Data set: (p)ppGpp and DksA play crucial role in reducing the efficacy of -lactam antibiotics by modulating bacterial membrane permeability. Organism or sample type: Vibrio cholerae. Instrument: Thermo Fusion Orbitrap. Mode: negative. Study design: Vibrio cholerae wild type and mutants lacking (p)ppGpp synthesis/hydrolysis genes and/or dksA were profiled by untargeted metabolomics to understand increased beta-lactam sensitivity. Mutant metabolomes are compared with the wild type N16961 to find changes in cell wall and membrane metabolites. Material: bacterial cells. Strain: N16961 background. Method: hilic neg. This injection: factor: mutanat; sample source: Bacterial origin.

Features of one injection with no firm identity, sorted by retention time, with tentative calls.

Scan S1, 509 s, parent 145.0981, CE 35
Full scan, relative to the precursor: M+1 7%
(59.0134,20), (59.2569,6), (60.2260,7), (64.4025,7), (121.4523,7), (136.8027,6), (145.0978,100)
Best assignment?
Ion formula C6H13N2O2-; adduct and structure open. This scan alone may not settle the call.

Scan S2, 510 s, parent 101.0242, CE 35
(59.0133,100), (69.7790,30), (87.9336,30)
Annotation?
Ion formula C4H5O3-; adduct and structure open. This scan alone may not settle the call.
Fragment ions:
- 59.0133: C2H3O2- (C2H2O lost)

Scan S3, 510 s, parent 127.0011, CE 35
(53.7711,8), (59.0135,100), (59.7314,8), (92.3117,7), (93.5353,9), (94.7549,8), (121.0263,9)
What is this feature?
Ion formula probably C3H4NaO4-. This ion alone may not settle the call.
Fragment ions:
- 59.0135: C2H3O2- (CHNaO2 lost)

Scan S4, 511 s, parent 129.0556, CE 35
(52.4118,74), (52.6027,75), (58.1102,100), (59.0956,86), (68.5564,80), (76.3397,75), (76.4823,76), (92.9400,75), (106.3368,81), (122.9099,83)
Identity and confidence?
Ion formula C6H9O3-; adduct and structure open. This scan alone may not settle the call. Much of the strong signal is not assigned to this ion.

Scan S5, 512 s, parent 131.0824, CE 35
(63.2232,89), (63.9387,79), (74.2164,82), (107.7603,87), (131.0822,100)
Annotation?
Ion formula probably C5H11N2O2-. This scan alone may not settle the call. Much of the strong signal is not assigned to this ion.

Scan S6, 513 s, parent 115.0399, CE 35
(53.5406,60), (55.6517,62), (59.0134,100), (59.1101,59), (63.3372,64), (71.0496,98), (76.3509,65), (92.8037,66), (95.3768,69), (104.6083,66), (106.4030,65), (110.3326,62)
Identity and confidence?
C5H7O3-; most likely C5H8O3 as [M-H]-. No structure assigned. Much of the strong signal is not assigned to this ion. The spectrum may be mixed.

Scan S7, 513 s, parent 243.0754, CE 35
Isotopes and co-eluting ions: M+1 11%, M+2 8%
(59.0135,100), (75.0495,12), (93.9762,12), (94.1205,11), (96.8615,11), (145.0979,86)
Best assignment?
Mass differences fit H3PO4 to 145.0979. Tentative formulas, best first: C6H16N2O6P-, score 0.65. If right, neutral C6H17N2O6P, [M-H]-. If C6H16N2O6P-: assigned ions: 145.0979 C6H13N2O2-, 59.0135 C2H3O2-. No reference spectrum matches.

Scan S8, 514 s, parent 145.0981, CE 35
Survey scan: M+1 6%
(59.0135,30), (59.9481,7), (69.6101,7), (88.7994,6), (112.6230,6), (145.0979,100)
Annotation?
C6H13N2O2-; most likely C6H14N2O2 as [M-H]-. No structure assigned. This scan alone may not settle the call.
Fragment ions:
- 145.0979: C6H13N2O2- precursor
- 59.0135: C2H3O2- (C4H10N2 lost)

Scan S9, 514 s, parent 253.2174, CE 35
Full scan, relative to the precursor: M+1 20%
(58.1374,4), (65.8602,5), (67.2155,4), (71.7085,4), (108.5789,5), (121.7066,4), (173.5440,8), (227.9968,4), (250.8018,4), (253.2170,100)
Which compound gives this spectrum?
Ion formula probably C16H29O2-. This scan alone may not settle the call.

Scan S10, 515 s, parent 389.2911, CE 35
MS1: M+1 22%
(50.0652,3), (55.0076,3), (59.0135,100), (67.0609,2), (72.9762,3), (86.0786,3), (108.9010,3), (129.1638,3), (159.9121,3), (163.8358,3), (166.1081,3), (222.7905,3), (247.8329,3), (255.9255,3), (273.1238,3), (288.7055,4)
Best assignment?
Ion formula probably C21H41O6-.
Fragment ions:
- 59.0135: C2H3O2-

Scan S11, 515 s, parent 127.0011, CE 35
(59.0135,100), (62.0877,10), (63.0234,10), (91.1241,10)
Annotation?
Ion formula probably C3H4NaO4-. This ion alone may not settle the call.
Fragment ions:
- 59.0135: C2H3O2- (CHNaO2 lost)

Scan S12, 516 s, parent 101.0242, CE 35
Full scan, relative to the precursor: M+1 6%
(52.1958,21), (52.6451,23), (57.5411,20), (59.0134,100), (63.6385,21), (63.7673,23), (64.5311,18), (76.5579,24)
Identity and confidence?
Ion formula C4H5O3-; adduct and structure open. This scan alone may not settle the call. Much of the strong signal is not assigned to this ion.

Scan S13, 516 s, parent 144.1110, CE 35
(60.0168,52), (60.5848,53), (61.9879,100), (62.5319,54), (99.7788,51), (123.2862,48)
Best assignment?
Ion formula probably C8H15O2-. What was isolated is the M+1 isotope of that ion.

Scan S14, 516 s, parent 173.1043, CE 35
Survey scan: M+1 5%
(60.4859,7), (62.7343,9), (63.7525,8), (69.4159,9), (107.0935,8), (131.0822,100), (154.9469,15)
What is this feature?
C6H13N4O2-; most likely C6H14N4O2 as [M-H]-. No structure assigned.
Chance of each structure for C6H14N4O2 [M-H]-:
- Arginine, NC(N)=NCCCC(N)C(=O)O 15%
- not listed 85%
Fragment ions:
- 131.0822: C5H11N2O2- (CH2N2 lost)

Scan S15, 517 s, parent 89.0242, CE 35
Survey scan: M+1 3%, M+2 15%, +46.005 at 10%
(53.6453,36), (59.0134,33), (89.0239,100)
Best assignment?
Ion formula C3H5O3-; adduct and structure open. This scan alone may not settle the call.

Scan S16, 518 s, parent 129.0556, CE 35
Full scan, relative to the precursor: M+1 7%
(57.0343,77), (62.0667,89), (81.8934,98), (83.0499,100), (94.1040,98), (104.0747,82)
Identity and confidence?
Ion formula probably C6H9O3-. Much of the strong signal is not assigned to this ion.

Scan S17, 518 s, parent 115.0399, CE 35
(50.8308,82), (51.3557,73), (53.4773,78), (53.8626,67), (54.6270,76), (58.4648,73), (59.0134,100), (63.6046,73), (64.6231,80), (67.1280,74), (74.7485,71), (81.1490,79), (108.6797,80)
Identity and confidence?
Ion formula C5H7O3-; adduct and structure open. This scan alone may not settle the call. Much of the strong signal is not assigned to this ion. The spectrum may be mixed.

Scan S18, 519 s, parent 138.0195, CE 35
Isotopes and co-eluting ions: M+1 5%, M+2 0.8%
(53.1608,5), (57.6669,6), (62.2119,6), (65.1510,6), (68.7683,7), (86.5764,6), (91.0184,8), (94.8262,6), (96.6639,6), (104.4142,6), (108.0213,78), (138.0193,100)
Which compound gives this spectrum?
C6H4NO3-; most likely C6H5NO3 as [M-H]-. No structure assigned.

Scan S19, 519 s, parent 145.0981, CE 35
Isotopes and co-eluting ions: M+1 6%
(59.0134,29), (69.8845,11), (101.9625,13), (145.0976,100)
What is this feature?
C6H13N2O2-; most likely C6H14N2O2 as [M-H]-. No structure assigned.
Fragment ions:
- 145.0976: C6H13N2O2- precursor
- 59.0134: C2H3O2- (C4H10N2 lost)
